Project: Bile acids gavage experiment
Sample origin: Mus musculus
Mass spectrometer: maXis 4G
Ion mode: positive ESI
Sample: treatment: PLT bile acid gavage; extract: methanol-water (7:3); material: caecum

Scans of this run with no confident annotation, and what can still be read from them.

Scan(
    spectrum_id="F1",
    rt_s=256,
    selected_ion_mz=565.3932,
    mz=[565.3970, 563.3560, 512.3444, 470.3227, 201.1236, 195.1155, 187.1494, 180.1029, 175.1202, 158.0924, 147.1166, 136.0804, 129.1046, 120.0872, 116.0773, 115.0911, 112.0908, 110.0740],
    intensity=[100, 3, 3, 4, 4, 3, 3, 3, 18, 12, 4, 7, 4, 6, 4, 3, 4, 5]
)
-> The ion is C30H53N4O6+. A better scan would help confirm this.

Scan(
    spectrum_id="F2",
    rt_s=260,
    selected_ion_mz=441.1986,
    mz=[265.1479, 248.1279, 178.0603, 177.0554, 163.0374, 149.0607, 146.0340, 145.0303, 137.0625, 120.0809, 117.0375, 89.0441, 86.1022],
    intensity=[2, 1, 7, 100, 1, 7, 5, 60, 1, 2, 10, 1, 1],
    label=["", "", "", "C10H9O3+", "", "C9H9O2+", "", "", "", "", "", "", ""]
)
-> Tentatively Diferuloyl putrescine, COc1cc(C=CC(=O)NCCCCNC(=O)C=Cc2ccc(O)c(OC)c2)ccc1O or a related isomer (C24H28N2O6, [M+H]+). A better scan would help confirm this.
Structure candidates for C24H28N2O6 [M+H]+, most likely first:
Diferuloyl putrescine, COc1cc(C=CC(=O)NCCCCNC(=O)C=Cc2ccc(O)c(OC)c2)ccc1O 0.32
COc1cc(C=CC(=O)N(CCCCN)C(=O)C=Cc2ccc(O)c(OC)c2)ccc1O 0.03
other 0.65

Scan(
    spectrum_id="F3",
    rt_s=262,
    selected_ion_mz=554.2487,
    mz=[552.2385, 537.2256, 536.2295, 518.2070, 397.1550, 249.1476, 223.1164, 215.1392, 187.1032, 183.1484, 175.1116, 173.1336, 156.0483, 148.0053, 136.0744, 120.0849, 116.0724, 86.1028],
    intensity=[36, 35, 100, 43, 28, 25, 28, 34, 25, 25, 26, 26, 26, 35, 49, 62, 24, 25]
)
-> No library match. No formula scored well. Low-mass fragments fit 173.1336 C13H17+.

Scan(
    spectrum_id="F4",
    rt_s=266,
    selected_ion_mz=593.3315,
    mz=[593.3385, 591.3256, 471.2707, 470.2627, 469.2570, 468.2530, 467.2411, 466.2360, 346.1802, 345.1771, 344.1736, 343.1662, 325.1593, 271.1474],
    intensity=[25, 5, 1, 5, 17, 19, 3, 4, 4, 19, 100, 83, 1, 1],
    label=["C33H45N4O6+ (precursor)", "", "", "", "C26H35N3O5+•", "C31H34NO3+ loss of C2H11N3O3", "", "", "", "", "C19H24N2O4+•", "C19H23N2O4+", "", ""]
)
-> Likely formula C33H44N4O6 ([M+H]+, ion C33H45N4O6+).
Structure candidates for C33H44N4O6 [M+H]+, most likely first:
CCC1=C(C)C(=O)NC1CC1=NC(=Cc2[nH]c(CC3NC(=O)C(CC)C3C)c(C)c2CCC(=O)O)C(CCC(=O)O)=C1C (in silico) 0.12
CCC=C(C)C(Cc1[nH]c(C=C2N=C(CC3NC(=O)C(C)=C3CC)C(C)=C2CCC(=O)O)c(CCC(=O)O)c1C)NC=O 0.04
other 0.84

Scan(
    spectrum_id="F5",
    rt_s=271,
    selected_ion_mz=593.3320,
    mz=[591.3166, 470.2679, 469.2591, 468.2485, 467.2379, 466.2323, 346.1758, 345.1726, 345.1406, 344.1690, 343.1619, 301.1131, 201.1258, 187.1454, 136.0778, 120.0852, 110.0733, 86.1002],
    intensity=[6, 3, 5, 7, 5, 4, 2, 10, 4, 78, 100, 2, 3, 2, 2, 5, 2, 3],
    label=["", "", "C28H37O6+ loss of C5H8N4", "C26H34N3O5+ loss of C7H11NO", "", "", "", "", "", "C14H24N4O6+•", "C14H23N4O6+", "", "", "", "", "", "", ""]
)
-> Likely formula C33H44N4O6 ([M+H]+, ion C33H45N4O6+).
Structure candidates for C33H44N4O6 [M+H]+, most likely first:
CCC1=C(C)C(Cc2[nH]c(C=C3N=C(CC4NC(=O)C(C)C4CC)C(C)=C3CCC(=O)O)c(CCC(=O)O)c2C)NC1=O (in silico) 0.16
other 0.84

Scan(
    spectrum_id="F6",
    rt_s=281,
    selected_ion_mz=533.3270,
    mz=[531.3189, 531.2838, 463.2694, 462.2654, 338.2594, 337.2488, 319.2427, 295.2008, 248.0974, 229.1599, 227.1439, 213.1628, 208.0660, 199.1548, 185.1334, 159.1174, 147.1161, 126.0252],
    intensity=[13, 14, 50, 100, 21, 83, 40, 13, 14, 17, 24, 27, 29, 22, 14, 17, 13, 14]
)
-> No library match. No formula scored well. Low-mass fragments fit 159.1174 C12H15+.

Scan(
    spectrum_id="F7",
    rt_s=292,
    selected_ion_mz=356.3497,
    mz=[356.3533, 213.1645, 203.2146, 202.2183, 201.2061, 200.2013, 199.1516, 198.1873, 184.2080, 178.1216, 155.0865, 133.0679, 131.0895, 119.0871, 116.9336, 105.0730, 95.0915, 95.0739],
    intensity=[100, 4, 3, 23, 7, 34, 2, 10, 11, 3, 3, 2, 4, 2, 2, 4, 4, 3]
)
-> Ion formula probably C22H46NO2+.

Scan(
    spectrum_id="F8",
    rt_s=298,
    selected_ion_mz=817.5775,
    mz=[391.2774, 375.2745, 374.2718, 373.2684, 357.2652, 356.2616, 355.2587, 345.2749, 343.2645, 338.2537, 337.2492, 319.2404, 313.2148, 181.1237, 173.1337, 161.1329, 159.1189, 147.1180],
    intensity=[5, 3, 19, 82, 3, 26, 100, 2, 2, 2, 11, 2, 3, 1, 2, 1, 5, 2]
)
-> The ion is C48H81O10+. A better scan would help confirm this. Much of the strong signal is not assigned to this ion.

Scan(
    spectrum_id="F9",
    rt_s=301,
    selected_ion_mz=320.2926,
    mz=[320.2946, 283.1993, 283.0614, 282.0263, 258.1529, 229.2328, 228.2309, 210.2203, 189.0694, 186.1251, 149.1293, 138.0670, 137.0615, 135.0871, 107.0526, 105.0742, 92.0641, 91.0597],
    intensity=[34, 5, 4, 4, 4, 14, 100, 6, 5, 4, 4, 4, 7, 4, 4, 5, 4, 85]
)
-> The ion is C21H38NO+. A better scan would help confirm this.

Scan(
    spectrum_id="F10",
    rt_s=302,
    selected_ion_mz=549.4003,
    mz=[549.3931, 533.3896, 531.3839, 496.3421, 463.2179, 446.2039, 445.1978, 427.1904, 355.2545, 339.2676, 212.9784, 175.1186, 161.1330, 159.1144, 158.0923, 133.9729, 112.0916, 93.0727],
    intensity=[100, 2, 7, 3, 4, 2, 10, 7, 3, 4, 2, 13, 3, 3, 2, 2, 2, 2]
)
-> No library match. No formula scored well. Low-mass fragments fit 161.1330 C12H17+, 158.0923 C6H12N3O2+.

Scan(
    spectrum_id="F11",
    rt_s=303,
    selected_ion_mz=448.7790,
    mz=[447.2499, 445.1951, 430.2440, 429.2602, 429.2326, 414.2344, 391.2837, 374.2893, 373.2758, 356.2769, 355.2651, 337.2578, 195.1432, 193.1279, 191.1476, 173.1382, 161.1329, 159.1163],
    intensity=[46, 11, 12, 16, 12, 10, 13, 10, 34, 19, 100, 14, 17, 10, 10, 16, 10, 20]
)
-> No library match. No formula scored well. Low-mass fragments fit 161.1329 C12H17+.

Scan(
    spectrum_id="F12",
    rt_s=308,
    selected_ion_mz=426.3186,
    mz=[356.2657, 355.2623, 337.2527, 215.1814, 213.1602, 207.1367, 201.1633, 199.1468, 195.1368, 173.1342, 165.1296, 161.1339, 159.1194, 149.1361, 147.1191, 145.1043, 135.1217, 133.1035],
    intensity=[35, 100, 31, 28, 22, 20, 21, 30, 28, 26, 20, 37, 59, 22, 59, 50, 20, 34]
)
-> The ion is C24H44NO5+. A better scan would help confirm this. Much of the strong signal is not assigned to this ion.

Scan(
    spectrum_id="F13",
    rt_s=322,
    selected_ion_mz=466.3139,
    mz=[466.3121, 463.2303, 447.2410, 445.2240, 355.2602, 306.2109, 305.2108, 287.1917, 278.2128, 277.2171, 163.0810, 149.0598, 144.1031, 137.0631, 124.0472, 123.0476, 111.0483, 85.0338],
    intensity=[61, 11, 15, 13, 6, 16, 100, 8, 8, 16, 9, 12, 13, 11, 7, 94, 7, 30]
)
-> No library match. No formula scored well. Low-mass fragments fit 144.1031 C7H14NO2+.

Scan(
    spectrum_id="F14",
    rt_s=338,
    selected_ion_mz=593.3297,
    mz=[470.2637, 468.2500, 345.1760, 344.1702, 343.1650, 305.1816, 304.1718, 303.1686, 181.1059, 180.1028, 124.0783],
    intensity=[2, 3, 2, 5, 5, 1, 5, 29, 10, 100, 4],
    label=["", "", "", "", "C19H23N2O4+", "", "", "", "", "C10H14NO2+", ""]
)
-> Tentatively Urobilinogen, CCC1=C(C)C(Cc2[nH]c(Cc3[nH]c(CC4NC(=O)C(C)=C4CC)c(C)c3CCC(=O)O)c(CCC(=O)O)c2C)NC1=O (C33H44N4O6, [M+H]+).
Structure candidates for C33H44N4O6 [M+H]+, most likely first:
Urobilinogen, CCC1=C(C)C(Cc2[nH]c(Cc3[nH]c(CC4NC(=O)C(C)=C4CC)c(C)c3CCC(=O)O)c(CCC(=O)O)c2C)NC1=O 0.65
CCC1=C(C)C(Cc2[nH]c(Cc3[nH]c(CC4NC(=O)C(CC)=C4C)c(C)c3CCC(=O)O)c(CCC(=O)O)c2C)NC1=O 0.06
other 0.29

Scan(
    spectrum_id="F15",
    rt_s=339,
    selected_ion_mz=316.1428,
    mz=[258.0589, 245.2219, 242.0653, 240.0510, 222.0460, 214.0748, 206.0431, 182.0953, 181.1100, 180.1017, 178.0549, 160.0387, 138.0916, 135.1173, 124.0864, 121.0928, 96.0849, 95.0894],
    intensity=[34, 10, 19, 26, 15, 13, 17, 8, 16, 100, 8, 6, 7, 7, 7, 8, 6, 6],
    label=["", "", "", "", "", "C12H10N2O2+•", "", "", "C10H15NO2+•", "C10H14NO2+ loss of C7H5FN2", "", "", "C8H12NO+ loss of C9H7FN2O", "C10H15+ loss of C7H4FN3O2", "C6H10N3+ loss of C11H9FO2", "", "", ""]
)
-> Ion formula probably C17H19FN3O2+.
Structure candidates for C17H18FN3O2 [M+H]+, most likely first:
1-(4-fluorophenyl)-4-[(4-nitrophenyl)methyl]piperazine, O=[N+]([O-])c1ccc(CN2CCN(c3ccc(F)cc3)CC2)cc1 0.40
other 0.60

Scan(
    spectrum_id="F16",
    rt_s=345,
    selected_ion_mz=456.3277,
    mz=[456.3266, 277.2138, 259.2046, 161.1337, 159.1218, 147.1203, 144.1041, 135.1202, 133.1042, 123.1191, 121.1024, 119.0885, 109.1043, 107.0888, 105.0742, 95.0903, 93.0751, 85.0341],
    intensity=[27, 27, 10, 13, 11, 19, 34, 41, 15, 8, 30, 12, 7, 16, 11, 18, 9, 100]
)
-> Ion formula probably C25H46NO6+. Much of the strong signal is not assigned to this ion.

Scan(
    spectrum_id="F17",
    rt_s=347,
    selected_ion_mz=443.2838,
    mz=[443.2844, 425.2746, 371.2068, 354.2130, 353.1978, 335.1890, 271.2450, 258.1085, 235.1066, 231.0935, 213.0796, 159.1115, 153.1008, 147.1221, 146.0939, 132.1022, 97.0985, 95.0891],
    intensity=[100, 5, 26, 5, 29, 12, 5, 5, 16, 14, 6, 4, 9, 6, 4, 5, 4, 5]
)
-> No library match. No formula scored well. Low-mass fragments fit 132.1022 C6H14NO2+.

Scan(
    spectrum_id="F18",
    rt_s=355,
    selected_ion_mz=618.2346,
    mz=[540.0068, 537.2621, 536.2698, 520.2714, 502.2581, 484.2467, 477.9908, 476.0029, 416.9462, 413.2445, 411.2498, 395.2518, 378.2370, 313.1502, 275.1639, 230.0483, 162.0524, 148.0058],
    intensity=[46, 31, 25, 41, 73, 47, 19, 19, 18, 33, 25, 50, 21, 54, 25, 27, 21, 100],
    label=["", "C24H43NO10S+•", "", "C26H43NNaO6S+ loss of H2O4S", "", "", "", "", "", "", "", "", "", "", "", "C9H12NO4S+", "C7H9NNaO2+", "C4H6NO3S+"]
)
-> Likely formula C26H45NO10S2 ([M+Na]+, ion C26H45NNaO10S2+). Class: Steroids and steroid derivatives. A better scan would help confirm this.
Structure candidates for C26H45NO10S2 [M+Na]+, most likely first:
3-Sulfocholyltaurine, CC(CCC(=O)NCCS(=O)(=O)O)C1CCC2C3C(O)CC4CC(OS(=O)(=O)O)CCC4(C)C3CC(O)C12C 0.17
CC(CCC(=O)NCCS(=O)(=O)O)C1CCC2C3C(OS(=O)(=O)O)CC4CC(O)CCC4(C)C3CC(O)C12C 0.07
CC(CCC(=O)NCCS(=O)(=O)O)C1CCC2C3C(O)CC4CC(O)CCC4(C)C3CC(OS(=O)(=O)O)C12C (in silico) 0.04
other 0.72

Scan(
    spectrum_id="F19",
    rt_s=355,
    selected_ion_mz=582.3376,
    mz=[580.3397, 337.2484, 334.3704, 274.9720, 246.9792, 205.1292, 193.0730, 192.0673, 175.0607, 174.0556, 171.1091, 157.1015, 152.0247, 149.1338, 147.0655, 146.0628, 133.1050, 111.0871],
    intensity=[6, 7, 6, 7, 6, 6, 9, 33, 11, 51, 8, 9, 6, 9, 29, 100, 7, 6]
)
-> The ion is C34H48NO7+. A better scan would help confirm this.

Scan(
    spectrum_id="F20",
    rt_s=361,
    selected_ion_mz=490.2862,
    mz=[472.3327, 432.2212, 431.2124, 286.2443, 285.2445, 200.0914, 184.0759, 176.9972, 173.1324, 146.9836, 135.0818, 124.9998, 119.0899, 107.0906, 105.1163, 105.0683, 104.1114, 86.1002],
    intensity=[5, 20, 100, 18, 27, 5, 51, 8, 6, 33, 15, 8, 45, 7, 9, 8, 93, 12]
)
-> The ion is C22H46NNaO7P+. A better scan would help confirm this. Much of the strong signal is not assigned to this ion.

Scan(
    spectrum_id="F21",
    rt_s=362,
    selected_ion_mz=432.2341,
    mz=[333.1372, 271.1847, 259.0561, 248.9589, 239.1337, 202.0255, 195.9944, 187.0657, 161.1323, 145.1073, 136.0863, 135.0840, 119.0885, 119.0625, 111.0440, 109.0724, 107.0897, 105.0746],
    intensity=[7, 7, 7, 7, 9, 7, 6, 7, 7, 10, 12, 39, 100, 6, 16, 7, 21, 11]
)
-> The ion is C24H34NO6+. Much of the strong signal is not assigned to this ion.

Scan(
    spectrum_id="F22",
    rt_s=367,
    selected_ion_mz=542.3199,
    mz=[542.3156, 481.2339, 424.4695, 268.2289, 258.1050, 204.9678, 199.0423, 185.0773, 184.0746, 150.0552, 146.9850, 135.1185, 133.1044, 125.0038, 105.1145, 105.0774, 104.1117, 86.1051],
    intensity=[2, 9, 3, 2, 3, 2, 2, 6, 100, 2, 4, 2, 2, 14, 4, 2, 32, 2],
    label=["", "", "", "", "", "", "", "", "C5H15NO4P+", "", "C4H4O4P+", "", "", "", "", "", "", ""]
)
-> Tentatively the lipid LPC 20:5 (C28H48NO7P, [M+H]+). A better scan would help confirm this.

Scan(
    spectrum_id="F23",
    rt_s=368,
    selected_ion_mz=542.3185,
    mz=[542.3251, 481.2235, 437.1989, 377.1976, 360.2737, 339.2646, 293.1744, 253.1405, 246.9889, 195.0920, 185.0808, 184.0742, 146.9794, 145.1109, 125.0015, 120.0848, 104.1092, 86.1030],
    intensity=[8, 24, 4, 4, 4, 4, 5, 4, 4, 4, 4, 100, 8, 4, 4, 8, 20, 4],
    label=["C28H49NO7P+ (precursor)", "", "", "", "", "", "C17H25O4+", "", "", "", "", "C5H15NO4P+", "", "", "", "", "", ""]
)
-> Likely the lipid LPC 20:5 (C28H48NO7P, [M+H]+).

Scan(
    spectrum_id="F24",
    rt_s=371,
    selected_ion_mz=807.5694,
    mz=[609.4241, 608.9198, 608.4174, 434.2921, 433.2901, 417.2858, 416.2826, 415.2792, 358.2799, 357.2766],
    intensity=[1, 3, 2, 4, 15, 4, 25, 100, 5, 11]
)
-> The ion is C48H80NaO8+. A better scan would help confirm this.

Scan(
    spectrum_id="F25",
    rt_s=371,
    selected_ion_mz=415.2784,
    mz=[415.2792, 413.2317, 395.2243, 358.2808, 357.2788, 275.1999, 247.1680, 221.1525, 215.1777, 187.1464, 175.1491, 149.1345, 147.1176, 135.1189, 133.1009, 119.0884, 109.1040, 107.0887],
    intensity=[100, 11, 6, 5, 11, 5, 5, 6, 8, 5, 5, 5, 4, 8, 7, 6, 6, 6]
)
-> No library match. No formula scored well. Low-mass fragments fit 147.1176 C11H15+, 133.1009 C10H13+.
